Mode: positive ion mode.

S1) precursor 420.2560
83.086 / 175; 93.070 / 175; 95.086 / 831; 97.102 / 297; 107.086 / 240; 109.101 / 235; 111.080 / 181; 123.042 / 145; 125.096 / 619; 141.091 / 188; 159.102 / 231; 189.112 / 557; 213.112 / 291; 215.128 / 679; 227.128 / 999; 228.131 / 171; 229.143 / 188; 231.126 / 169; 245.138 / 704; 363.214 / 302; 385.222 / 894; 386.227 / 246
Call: Fragments with one fitting formula: 159.102 C8H15O3+, 111.080 C7H11O+, 109.101 C8H13+, 107.086 C8H11+, 97.102 C7H13+, 95.086 C7H11+, 93.070 C7H9+, 83.086 C6H11+. RT 4.0 min.

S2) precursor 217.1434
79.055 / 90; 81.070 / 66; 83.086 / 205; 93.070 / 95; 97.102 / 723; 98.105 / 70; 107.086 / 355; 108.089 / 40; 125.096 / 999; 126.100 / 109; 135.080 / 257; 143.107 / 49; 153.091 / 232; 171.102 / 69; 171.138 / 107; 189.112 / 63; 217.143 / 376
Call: Neutral losses: CH2O2 to 171.138. Tentatively azelaic acid monoethyl ester, CCOC(=O)CCCCCCCC(=O)O (C11H20O4, [M+H]+). RT 4.0 min.
Chance of each structure for C11H20O4 [M+H]+: azelaic acid monoethyl ester, CCOC(=O)CCCCCCCC(=O)O 0.55 | Undecanedioic acid, O=C(O)CCCCCCCCCC(=O)O 0.03 | not listed 0.42

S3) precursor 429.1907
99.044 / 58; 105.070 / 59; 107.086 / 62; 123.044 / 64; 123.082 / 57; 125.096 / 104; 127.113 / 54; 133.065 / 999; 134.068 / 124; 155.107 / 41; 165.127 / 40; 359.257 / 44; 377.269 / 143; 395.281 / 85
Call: Ion formula probably C24H29O7+. A better scan would help confirm this. RT 4.1 min.

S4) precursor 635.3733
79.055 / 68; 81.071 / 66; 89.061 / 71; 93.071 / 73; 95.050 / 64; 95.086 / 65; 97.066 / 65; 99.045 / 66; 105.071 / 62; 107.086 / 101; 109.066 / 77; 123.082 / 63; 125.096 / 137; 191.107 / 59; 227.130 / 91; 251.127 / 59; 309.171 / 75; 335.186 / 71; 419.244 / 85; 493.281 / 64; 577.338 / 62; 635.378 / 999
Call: Fragments with one fitting formula: 109.066 C7H9O+, 107.086 C8H11+, 105.071 C8H9+, 95.086 C7H11+, 95.050 C6H7O+, 89.061 C4H9O2+, 79.055 C6H7+. Possible markers: 89.061 (polyethylene glycol unit). RT 4.1 min.

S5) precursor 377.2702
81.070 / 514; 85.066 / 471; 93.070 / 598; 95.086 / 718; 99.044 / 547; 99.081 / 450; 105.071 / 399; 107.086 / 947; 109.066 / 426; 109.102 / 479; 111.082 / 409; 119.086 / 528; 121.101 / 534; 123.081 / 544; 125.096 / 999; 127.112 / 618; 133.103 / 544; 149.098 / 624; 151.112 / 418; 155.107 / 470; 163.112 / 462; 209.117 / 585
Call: Ion formula probably C23H37O4+. A better scan would help confirm this. RT 4.1 min.

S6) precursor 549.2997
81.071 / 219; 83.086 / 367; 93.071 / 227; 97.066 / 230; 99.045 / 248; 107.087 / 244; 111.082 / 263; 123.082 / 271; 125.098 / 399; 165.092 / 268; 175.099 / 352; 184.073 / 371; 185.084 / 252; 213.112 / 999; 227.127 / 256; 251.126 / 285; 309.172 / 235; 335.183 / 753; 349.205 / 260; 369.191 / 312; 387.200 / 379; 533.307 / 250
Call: Fragments with one fitting formula: 99.045 C5H7O2+, 83.086 C6H11+. RT 4.1 min.

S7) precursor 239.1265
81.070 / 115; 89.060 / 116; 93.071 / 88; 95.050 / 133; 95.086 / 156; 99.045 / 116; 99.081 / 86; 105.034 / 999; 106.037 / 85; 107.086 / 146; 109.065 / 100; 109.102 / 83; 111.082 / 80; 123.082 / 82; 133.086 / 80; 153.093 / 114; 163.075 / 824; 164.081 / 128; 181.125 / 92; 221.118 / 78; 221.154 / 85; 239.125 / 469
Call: Likely formula C13H18O4 ([M+H]+, ion C13H19O4+). A better scan would help confirm this. RT 4.0 min.
Chance of each structure for C13H18O4 [M+H]+: 1-(2-hydroxypropoxy)propan-2-yl benzoate, CC(O)COCC(C)OC(=O)c1ccccc1 0.10 | (1,4-dihydroxy-2,3-dimethylbutyl) benzoate, CC(CO)C(C)C(O)OC(=O)c1ccccc1 0.03 | not listed 0.87

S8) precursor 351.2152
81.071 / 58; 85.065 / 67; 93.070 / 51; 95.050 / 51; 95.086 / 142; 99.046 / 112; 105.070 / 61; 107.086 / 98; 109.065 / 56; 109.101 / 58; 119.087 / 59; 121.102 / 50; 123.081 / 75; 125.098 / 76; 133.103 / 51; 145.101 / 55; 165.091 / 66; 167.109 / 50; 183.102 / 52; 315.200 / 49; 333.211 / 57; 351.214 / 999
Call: Fragments with one fitting formula: 145.101 C11H13+, 109.101 C8H13+, 109.065 C7H9O+, 107.086 C8H11+, 105.070 C8H9+, 95.086 C7H11+, 85.065 C5H9O+, 81.071 C6H9+. RT 4.0 min.

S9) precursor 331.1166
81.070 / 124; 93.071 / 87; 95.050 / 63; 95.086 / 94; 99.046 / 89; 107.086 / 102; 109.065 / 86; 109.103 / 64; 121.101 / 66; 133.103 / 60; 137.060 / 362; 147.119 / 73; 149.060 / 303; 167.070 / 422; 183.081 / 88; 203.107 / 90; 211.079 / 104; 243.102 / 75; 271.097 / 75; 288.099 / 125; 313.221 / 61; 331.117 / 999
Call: Neutral losses: C2H4O2 to 271.097. Fragment formulas: 167.070 C9H11O3+, 149.060 C9H9O2+, 137.060 C8H9O2+, 107.086 C8H11+, 95.086 C7H11+, 81.070 C6H9+. Likely formula C18H18O6 ([M+H]+, ion C18H19O6+). RT 4.0 min.

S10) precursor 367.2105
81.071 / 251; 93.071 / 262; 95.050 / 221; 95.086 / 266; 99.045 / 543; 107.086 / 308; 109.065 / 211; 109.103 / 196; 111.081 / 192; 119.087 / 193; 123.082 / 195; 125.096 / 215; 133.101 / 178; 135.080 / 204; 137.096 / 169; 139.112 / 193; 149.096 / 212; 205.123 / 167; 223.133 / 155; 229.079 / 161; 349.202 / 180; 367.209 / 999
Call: Neutral losses: H2O to 349.202. Ranked ion formulas (unconfirmed): C20H31O6+, score 0.71. Under C20H31O6+: peaks explained: 149.096 C10H13O+, 107.086 C8H11+, 99.045 C5H7O2+, 95.086 C7H11+, 95.050 C6H7O+, 81.071 C6H9+. RT 4.1 min.

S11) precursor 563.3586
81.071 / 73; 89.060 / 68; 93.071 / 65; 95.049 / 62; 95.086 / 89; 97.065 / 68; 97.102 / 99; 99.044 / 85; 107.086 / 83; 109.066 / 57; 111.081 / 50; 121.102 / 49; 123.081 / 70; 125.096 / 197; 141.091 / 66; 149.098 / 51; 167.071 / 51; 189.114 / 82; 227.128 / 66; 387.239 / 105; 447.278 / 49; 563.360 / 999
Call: Fragments with one fitting formula: 141.091 C8H13O2+, 107.086 C8H11+, 99.044 C5H7O2+, 97.102 C7H13+, 97.065 C6H9O+, 95.086 C7H11+, 89.060 C4H9O2+, 81.071 C6H9+. Possible markers: 89.060 (polyethylene glycol unit). RT 4.1 min.

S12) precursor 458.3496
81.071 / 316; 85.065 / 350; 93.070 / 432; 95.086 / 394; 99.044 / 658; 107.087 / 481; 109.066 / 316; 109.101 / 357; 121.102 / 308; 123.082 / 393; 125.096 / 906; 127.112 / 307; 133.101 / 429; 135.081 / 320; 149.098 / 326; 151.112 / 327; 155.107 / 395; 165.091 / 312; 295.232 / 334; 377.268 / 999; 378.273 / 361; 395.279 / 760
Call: Fragments with one fitting formula: 133.101 C10H13+, 127.112 C8H15O+, 109.101 C8H13+, 99.044 C5H7O2+, 95.086 C7H11+, 93.070 C7H9+, 85.065 C5H9O+, 81.071 C6H9+. RT 4.1 min.

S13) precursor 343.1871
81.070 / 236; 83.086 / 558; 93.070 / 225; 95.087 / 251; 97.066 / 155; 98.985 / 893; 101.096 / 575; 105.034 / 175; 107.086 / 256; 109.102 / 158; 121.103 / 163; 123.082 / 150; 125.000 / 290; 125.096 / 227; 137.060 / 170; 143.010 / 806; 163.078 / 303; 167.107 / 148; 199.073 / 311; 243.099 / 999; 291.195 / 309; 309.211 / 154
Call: Fragments with one fitting formula: 109.102 C8H13+, 107.086 C8H11+, 101.096 C6H13O+, 93.070 C7H9+, 83.086 C6H11+, 81.070 C6H9+. Ranked ion formulas (unconfirmed): C14H32O7P+, score 0.10. RT 4.1 min.

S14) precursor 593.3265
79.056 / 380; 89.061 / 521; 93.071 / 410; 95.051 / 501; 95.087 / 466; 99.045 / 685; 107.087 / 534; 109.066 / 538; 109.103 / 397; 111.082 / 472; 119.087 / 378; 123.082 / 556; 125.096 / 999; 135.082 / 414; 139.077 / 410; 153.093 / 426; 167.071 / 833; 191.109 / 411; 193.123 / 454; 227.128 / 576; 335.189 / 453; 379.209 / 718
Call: Fragments with one fitting formula: 99.045 C5H7O2+. RT 4.1 min.

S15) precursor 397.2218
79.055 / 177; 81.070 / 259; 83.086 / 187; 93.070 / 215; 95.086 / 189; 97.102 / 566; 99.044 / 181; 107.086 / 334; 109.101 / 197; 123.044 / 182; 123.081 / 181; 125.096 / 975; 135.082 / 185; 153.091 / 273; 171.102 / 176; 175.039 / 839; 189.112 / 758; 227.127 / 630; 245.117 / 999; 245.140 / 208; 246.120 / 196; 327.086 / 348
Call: Fragments with one fitting formula: 123.044 C7H7O2+, 109.101 C8H13+, 107.086 C8H11+, 97.102 C7H13+, 95.086 C7H11+, 93.070 C7H9+, 83.086 C6H11+, 81.070 C6H9+. Ranked ion formulas (unconfirmed): C21H33O7+, score 0.49. RT 4.0 min.

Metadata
Listed for the study as a whole: Homo sapiens, environmental samples
Instrument: Orbitrap (Q-Exactive)
Preparation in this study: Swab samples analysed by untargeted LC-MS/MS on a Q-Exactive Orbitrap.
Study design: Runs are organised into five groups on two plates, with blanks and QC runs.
Sample: material: swab
Accession: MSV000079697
